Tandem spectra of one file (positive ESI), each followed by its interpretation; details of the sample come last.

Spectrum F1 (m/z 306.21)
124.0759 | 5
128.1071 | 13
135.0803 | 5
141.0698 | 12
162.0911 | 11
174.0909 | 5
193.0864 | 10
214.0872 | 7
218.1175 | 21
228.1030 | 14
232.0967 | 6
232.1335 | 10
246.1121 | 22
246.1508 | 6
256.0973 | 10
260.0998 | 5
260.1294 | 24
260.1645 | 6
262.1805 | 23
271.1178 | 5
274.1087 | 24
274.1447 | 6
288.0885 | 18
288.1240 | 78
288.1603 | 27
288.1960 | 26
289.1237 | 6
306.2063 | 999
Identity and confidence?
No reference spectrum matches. No confident formula. Elutes at 4.0 min.

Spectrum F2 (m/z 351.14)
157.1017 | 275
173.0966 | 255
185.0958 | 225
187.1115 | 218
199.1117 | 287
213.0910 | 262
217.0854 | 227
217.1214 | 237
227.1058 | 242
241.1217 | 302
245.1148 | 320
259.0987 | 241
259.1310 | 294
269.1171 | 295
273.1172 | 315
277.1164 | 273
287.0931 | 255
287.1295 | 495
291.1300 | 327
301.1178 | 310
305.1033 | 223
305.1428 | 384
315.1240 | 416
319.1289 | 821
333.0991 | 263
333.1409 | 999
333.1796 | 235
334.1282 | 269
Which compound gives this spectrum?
Probably not a sample metabolite as such: calcium adduct ion, CaC18H28O2Cl+. Elutes at 4.0 min.

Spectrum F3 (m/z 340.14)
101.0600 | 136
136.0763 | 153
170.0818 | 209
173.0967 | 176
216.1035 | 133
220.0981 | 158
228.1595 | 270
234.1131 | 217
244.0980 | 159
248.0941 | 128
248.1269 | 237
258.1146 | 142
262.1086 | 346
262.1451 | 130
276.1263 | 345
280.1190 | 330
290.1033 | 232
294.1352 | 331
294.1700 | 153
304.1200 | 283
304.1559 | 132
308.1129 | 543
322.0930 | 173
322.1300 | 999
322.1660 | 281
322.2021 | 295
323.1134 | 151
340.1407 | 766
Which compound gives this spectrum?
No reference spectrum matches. No confident formula. Small ions: 170.0818 C8H12NO3+, 136.0763 C8H10NO+, 101.0600 C5H9O2+. Often a marker: 136.0763 (tyrosine immonium); isomers are possible. Elutes at 4.0 min.

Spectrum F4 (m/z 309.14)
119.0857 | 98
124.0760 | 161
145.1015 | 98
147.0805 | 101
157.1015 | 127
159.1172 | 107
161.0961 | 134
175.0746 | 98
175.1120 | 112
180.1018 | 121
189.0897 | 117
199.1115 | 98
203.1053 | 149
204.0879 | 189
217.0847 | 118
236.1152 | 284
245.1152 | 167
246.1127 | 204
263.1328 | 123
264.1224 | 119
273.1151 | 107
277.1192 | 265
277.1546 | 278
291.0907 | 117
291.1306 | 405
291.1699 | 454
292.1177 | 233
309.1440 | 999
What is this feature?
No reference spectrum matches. No confident formula. Small ions: 119.0857 C9H11+. Elutes at 4.0 min.

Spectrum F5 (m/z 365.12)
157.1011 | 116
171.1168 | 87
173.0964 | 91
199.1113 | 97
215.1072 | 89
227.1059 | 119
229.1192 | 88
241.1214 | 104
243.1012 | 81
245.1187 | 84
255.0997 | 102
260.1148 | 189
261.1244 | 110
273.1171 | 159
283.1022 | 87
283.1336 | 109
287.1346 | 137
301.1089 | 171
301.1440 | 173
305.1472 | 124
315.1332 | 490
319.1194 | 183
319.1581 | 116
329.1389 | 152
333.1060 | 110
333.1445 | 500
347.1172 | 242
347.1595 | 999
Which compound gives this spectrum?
Probably not a sample metabolite as such: calcium adduct ion, CaC16H25N2O3S+. Elutes at 4.0 min.

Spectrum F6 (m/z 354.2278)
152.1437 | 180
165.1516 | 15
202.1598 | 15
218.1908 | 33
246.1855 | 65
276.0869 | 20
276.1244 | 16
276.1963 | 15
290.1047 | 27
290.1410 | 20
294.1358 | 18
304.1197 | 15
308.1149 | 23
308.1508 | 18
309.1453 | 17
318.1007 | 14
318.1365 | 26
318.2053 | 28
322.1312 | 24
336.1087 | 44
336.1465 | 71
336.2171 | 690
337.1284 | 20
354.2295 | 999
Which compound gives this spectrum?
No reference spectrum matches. No confident formula. Small ions: 152.1437 C10H18N+. Elutes at 3.8 min.

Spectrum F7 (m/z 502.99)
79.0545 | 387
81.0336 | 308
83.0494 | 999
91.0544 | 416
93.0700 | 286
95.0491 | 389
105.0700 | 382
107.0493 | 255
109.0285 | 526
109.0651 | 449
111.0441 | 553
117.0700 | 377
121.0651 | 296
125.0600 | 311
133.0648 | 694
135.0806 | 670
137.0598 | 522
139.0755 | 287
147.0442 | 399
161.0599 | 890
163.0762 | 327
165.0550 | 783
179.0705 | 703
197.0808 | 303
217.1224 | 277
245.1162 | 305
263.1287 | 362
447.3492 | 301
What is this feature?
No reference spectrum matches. No confident formula. Small ions: 117.0700 C9H9+, 105.0700 C8H9+, 93.0700 C7H9+, 91.0544 C7H7+, 79.0545 C6H7+. Often a marker: 91.0544 (benzyl or tropylium); isomers are possible. Elutes at 3.9 min.

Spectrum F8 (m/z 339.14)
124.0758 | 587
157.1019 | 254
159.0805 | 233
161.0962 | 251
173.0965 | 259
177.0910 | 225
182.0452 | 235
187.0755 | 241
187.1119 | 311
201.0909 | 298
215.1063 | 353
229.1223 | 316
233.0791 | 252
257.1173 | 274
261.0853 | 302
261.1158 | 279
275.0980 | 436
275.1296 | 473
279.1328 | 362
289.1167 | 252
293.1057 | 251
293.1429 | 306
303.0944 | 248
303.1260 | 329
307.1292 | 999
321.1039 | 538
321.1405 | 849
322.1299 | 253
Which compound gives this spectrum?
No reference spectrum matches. No confident formula. Elutes at 3.9 min.

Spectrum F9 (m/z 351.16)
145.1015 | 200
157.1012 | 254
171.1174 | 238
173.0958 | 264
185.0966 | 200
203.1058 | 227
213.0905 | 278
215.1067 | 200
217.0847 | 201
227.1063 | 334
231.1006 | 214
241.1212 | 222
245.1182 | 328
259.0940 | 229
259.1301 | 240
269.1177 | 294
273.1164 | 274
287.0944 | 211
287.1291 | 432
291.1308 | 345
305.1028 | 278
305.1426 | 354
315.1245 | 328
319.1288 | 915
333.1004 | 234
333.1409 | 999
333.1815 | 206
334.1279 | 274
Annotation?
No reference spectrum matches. No confident formula. Small ions: 171.1174 C13H15+. Elutes at 3.9 min.

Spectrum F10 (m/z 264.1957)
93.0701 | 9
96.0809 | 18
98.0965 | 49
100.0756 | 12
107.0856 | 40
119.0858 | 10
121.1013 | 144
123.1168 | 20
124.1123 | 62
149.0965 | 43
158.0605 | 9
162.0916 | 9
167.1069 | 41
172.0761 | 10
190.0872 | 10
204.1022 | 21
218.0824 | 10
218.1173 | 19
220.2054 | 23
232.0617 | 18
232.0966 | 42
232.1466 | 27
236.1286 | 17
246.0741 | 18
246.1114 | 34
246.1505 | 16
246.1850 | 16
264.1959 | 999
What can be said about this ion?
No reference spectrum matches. No confident formula. Small ions: 149.0965 C10H13O+, 124.1123 C8H14N+, 123.1168 C9H15+, 121.1013 C9H13+, 119.0858 C9H11+, 107.0856 C8H11+, 98.0965 C6H12N+, 96.0809 C6H10N+, 93.0701 C7H9+. Elutes at 4.0 min.

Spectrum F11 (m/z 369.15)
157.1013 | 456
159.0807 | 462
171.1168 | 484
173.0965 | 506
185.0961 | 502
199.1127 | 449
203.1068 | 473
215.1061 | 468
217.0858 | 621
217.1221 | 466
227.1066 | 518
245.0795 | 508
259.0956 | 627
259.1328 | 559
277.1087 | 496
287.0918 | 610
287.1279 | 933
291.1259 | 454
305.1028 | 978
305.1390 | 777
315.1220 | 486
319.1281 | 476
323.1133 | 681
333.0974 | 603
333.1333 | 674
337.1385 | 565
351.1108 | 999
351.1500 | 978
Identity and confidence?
Probably not a sample metabolite as such: calcium adduct ion, CaC13H31NO6S+. Elutes at 3.8 min.

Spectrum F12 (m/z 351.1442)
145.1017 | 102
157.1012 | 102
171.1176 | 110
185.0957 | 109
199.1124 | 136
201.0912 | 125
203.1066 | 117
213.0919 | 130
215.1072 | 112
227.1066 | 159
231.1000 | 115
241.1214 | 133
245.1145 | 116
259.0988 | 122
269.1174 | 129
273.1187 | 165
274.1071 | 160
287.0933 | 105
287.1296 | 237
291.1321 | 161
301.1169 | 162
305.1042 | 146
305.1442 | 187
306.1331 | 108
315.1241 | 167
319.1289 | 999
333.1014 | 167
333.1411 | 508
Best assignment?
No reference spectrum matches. No confident formula. Small ions: 171.1176 C13H15+. Elutes at 3.8 min.

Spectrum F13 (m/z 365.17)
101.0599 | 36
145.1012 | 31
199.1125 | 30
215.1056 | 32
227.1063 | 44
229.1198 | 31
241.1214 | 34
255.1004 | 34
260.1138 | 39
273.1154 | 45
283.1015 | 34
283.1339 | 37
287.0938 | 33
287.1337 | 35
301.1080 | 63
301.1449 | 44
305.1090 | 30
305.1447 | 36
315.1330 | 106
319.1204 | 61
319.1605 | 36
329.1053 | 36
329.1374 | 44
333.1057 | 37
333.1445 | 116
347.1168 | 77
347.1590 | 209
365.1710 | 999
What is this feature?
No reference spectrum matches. No confident formula. Elutes at 4.0 min.

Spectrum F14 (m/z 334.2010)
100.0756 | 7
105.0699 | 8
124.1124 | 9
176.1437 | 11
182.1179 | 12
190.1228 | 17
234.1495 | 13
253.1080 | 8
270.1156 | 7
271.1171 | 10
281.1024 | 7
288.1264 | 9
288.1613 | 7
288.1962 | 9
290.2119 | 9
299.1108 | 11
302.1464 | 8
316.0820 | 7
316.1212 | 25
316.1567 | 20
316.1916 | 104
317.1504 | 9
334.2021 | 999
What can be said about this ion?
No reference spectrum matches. No confident formula. Small ions: 124.1124 C8H14N+, 105.0699 C8H9+. Elutes at 3.9 min.

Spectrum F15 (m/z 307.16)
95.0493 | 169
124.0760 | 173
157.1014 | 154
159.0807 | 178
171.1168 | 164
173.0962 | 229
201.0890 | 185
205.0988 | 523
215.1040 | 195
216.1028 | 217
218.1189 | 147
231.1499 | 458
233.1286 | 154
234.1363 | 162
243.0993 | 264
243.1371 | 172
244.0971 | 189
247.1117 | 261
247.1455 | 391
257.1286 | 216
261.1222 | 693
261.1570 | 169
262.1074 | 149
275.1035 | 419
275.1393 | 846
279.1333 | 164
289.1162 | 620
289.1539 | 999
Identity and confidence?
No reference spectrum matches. No confident formula. Small ions: 124.0760 C7H10NO+. Elutes at 3.8 min.

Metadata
Source given for the study: environmental samples
Acquired on: Q Exactive
Material: seawater dissolved organic matter
Latitude and longitude as deposited: 34.85 N, 121.45 W
Method: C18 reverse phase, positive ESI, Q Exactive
Extract: PPL solid-phase extraction, methanol elution
Title: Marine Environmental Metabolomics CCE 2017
